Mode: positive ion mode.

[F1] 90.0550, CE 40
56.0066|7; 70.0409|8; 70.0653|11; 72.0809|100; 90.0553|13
Composition C3H8NO2+; not identified further. Much of the strong signal is not assigned to this ion. Observed at 3.9 min.

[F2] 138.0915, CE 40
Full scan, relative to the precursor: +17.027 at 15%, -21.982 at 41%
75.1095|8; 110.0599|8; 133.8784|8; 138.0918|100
C8H12NO+; most likely C8H11NO as [M+H]+. No structure assigned. Observed at 4.0 min.

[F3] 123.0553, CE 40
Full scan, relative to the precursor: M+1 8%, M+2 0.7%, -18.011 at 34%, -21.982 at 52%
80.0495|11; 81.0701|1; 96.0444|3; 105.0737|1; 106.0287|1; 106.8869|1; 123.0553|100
Likely Nicotinamide, NC(=O)c1cccnc1 or a close isomer (C6H6N2O, [M+H]+). Likely class: Pyridines and derivatives. Observed at 4.1 min.
Possible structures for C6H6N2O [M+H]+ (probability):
  Nicotinamide, NC(=O)c1cccnc1 0.43
  something else 0.57
Assigned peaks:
  123.0553 = precursor
  106.0287 = C6H4NO+
  96.0444 = C5H6NO+
  80.0495 = C5H6N+

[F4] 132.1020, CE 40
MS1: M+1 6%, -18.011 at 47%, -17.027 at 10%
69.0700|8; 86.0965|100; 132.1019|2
[M+H]+ of C6H13NO2; a weak lead is Isoleucine, CCC(C)C(N)C(=O)O or something close to it. Likely class: Carboxylic acids and derivatives. Observed at 3.9 min.
Possible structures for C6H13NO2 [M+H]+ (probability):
  Isoleucine, CCC(C)C(N)C(=O)O 0.32
  Leucine, CC(C)CC(N)C(=O)O 0.09
  Norleucine, CCCCC(N)C(=O)O 0.03
  something else 0.56
Assigned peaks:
  132.1019 = precursor
  86.0965 = C5H12N+
  69.0700 = C5H9+

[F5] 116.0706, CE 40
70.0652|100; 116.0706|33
Proline, O=C(O)C1CCCN1; C5H9NO2, [M+H]+. No standard was run. Likely class: Carboxylic acids and derivatives. A better scan would help confirm this. Observed at 3.7 min.
Possible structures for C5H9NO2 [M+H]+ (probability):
  Proline, O=C(O)C1CCCN1 0.90
  something else 0.10
Assigned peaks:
  116.0706 = precursor
  70.0652 = C4H8N+ pyrrolinium (proline/pyrrolidine immonium)

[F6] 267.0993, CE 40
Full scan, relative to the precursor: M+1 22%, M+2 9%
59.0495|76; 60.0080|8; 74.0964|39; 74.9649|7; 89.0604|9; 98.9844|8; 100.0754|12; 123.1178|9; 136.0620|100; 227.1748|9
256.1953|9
Fragments with one fitting formula: 123.1178 C9H15+, 89.0604 C4H9O2+, 74.0964 C4H12N+, 59.0495 C3H7O+. Formula: undetermined. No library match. Observed at 4.1 min.

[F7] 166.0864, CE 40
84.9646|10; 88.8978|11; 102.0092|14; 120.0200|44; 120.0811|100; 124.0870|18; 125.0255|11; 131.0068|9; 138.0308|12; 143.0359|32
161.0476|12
[M+H]+ of C9H11NO2; a weak lead is Phenylalanine, NC(Cc1ccccc1)C(=O)O or something close to it. The spectrum may be mixed. Observed at 4.0 min.
Possible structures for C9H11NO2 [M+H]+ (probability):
  Phenylalanine, NC(Cc1ccccc1)C(=O)O 0.40
  phenyl-Alanine, CC(Nc1ccccc1)C(=O)O 0.04
  something else 0.56
Assigned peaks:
  120.0811 = C8H10N+
  120.0200 = C7H4O2+•

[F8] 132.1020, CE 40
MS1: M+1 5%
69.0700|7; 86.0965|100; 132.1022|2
[M+H]+ of C6H13NO2; a weak lead is Isoleucine, CCC(C)C(N)C(=O)O or something close to it. Likely class: Carboxylic acids and derivatives. Observed at 4.1 min.
Possible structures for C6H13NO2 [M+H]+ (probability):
  Isoleucine, CCC(C)C(N)C(=O)O 0.32
  Leucine, CC(C)CC(N)C(=O)O 0.09
  Norleucine, CCCCC(N)C(=O)O 0.03
  something else 0.56
Assigned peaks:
  132.1022 = precursor
  86.0965 = C5H12N+
  69.0700 = C5H9+

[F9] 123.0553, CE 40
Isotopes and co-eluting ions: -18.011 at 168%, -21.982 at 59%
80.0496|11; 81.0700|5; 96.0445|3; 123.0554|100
[M+H]+ of C6H6N2O; a weak lead is Nicotinamide, NC(=O)c1cccnc1 or something close to it. Observed at 3.8 min.
Possible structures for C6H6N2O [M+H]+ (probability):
  Nicotinamide, NC(=O)c1cccnc1 0.45
  Isonicotinamide, NC(=O)c1ccncc1 0.05
  something else 0.50
Assigned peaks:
  123.0554 = precursor
  96.0445 = C5H6NO+
  80.0496 = C5H6N+

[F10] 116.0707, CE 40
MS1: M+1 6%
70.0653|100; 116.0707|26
Proline, O=C(O)C1CCCN1; C5H9NO2, [M+H]+. No standard was run. Likely class: Carboxylic acids and derivatives. A better scan would help confirm this. Observed at 3.9 min.
Possible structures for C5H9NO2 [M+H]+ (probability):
  Proline, O=C(O)C1CCCN1 0.90
  something else 0.10
Assigned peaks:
  116.0707 = precursor
  70.0653 = C4H8N+ pyrrolinium (proline/pyrrolidine immonium)

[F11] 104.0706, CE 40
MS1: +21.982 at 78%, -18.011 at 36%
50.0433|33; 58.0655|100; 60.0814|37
C4H10NO2+; most likely C4H9NO2 as [M+H]+. No structure assigned. Observed at 3.8 min.
Possible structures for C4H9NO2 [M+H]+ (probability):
  N-Ethylglycine, CCNCC(=O)O 0.14
  2-aminobutyric acid, CCC(N)C(=O)O 0.05
  Dimethylglycine, CN(C)CC(=O)O 0.04
  N-Methyl-alanine, CNC(C)C(=O)O 0.03
  something else 0.74
Assigned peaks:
  60.0814 = C3H10N+
  58.0655 = C3H8N+

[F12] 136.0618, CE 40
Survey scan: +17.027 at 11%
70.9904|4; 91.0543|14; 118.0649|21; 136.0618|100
Best ion formula, uncertain: C5H6N5+. Observed at 4.0 min.

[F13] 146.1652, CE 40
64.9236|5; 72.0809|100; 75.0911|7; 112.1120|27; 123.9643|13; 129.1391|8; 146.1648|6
[M+H]+ of C7H19N3; best candidate, uncertain: spermidine, NCCCCNCCCN. Likely class: Organonitrogen compounds. Observed at 3.9 min.
Possible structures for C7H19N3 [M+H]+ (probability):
  spermidine, NCCCCNCCCN 0.51
  something else 0.49
Assigned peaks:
  146.1648 = precursor
  129.1391 = C7H17N2+
  75.0911 = C3H11N2+
  72.0809 = C4H10N+

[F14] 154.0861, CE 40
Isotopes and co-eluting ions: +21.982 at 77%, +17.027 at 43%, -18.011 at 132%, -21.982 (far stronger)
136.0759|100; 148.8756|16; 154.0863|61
C8H12NO2+; most likely C8H11NO2 as [M+H]+. No structure assigned. A better scan would help confirm this. Observed at 4.1 min.
Possible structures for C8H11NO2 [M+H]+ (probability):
  4-Deoxypyridoxine, Cc1ncc(CO)c(C)c1O 0.45
  2-(2-hydroxyethyl)-6-methylpyridin-3-ol, Cc1ccc(O)c(CCO)n1 (in silico) 0.04
  something else 0.51
Assigned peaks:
  154.0863 = precursor
  136.0759 = C8H10NO+

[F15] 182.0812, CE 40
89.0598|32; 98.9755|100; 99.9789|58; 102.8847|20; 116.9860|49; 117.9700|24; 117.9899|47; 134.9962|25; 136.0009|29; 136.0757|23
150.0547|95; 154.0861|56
Best ion formula, uncertain: C9H12NO3+. Much of the strong signal is not assigned to this ion. The spectrum may be mixed. Observed at 4.0 min.

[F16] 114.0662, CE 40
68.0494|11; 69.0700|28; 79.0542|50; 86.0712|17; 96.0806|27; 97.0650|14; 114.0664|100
Composition C4H8N3O+; not identified further. A better scan would help confirm this. The spectrum may be mixed. Observed at 3.9 min.

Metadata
Source: Mus musculus
Instrument: Thermo Q Exactive Plus Orbitrap
Study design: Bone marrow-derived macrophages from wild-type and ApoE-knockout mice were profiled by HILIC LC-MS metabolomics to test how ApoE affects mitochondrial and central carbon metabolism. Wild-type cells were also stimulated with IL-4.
Sample metadata: treatment: untreated; genotype: wild type; material: bone marrow-derived macrophages; chromatography: HILIC; XBridge Amide (100 x 4.6mm, 3.5um)
Project: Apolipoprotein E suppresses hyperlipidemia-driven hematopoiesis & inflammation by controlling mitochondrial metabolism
